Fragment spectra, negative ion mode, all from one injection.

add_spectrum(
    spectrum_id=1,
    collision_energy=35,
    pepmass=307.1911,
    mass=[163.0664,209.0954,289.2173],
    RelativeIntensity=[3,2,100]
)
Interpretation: Tentative composition C18H27O4-. Some main peaks are unassigned, so the spectrum may be mixed. The spectrum may be mixed. Retention time: 4324 s.

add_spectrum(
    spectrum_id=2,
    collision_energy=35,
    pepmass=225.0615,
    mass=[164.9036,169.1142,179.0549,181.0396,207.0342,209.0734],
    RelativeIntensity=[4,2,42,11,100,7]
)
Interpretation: Tentative composition C7H13O8-. Some main peaks are unassigned, so the spectrum may be mixed. The spectrum may be mixed. Retention time: 4325 s.

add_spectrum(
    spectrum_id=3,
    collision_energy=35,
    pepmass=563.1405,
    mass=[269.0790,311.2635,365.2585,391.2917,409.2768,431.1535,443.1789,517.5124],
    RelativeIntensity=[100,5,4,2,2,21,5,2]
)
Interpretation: Tentative composition C26H27O14-. This scan alone may not settle the call. Some main peaks are unassigned, so the spectrum may be mixed. The spectrum may be mixed. Retention time: 4329 s.

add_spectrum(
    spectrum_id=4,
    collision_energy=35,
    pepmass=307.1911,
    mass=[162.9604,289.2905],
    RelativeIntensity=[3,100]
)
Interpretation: Tentative composition C18H27O4-. This scan alone may not settle the call. Some main peaks are unassigned, so the spectrum may be mixed. Retention time: 4330 s.

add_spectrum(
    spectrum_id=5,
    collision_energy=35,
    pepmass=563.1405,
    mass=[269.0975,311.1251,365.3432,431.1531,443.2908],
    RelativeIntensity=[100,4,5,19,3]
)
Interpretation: Tentative formulas, best first: C18H33N2O14P2- 0.38. The spectrum may be mixed. Retention time: 4331 s.

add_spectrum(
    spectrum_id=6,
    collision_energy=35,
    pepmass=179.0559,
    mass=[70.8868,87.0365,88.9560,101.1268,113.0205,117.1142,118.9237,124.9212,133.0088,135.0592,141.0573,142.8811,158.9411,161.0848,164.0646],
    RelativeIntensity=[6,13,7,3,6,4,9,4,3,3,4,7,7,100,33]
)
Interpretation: Tentative composition C6H11O6-. Some main peaks are unassigned, so the spectrum may be mixed. Retention time: 4332 s.

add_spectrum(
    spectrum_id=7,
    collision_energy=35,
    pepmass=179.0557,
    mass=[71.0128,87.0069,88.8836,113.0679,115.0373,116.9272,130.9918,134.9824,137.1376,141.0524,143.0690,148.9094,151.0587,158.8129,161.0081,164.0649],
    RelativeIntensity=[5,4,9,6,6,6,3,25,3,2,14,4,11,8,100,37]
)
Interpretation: Tentative composition C6H11O6-. This scan alone may not settle the call. Some main peaks are unassigned, so the spectrum may be mixed. Retention time: 4335 s.

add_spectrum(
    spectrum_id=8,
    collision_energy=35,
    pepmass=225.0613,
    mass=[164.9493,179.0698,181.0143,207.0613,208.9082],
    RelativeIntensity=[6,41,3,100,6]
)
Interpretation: Tentative composition C7H13O8-. This ion alone may not settle the call. Some main peaks are unassigned, so the spectrum may be mixed. Retention time: 4337 s.

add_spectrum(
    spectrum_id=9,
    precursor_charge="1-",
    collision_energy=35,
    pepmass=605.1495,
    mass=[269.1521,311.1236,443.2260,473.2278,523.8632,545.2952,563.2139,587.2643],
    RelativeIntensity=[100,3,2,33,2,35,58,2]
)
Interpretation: Composition C28H29O15-; not identified further. This scan alone may not settle the call. Some main peaks are unassigned, so the spectrum may be mixed. Retention time: 4344 s.

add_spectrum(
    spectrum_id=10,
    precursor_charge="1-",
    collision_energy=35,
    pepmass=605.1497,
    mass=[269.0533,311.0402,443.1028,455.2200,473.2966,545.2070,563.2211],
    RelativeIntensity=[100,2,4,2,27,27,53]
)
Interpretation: Composition C28H29O15-; not identified further. This scan alone may not settle the call. Some main peaks are unassigned, so the spectrum may be mixed. Retention time: 4348 s.

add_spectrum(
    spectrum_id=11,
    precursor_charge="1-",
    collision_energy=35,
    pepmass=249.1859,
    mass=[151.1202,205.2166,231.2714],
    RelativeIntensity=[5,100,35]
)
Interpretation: Tentative composition C16H25O2-. This scan alone may not settle the call. Some main peaks are unassigned, so the spectrum may be mixed. Retention time: 4361 s.

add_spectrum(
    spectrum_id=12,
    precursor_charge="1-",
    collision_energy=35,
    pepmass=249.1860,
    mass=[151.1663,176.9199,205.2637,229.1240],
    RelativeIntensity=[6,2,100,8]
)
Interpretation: Tentative composition C16H25O2-. This scan alone may not settle the call. Some main peaks are unassigned, so the spectrum may be mixed. Retention time: 4363 s.

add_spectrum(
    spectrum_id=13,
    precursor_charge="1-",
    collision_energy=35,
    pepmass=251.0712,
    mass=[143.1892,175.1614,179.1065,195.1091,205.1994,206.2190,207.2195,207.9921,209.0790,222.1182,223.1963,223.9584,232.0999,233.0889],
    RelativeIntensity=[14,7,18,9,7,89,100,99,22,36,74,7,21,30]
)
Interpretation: Tentative composition C16H11O3-. This scan alone may not settle the call. Retention time: 4366 s.

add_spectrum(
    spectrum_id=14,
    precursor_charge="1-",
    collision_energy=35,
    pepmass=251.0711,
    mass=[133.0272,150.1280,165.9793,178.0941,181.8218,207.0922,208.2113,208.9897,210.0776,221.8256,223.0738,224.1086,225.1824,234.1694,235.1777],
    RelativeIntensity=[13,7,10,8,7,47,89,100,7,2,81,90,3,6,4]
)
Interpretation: Tentative composition C16H11O3-. This scan alone may not settle the call. Retention time: 4373 s.

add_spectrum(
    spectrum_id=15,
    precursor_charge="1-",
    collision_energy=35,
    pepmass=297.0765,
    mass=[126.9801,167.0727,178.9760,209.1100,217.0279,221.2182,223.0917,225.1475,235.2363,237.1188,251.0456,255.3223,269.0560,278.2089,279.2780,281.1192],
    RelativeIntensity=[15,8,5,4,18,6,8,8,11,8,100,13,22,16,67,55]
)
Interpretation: Tentative composition C17H13O5-. This scan alone may not settle the call. Some main peaks are unassigned, so the spectrum may be mixed. Retention time: 4390 s.

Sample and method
Listed for the study as a whole: Petroselinum crispum, blank sample
Instrument: LTQ-FT (Thermo Fisher Scientific)
Sample metadata: cultivar: Paramount; tissue: shoot; treatment: cultivation shelf grown, 34S labeled
Title: LC-MS analysis of parsley
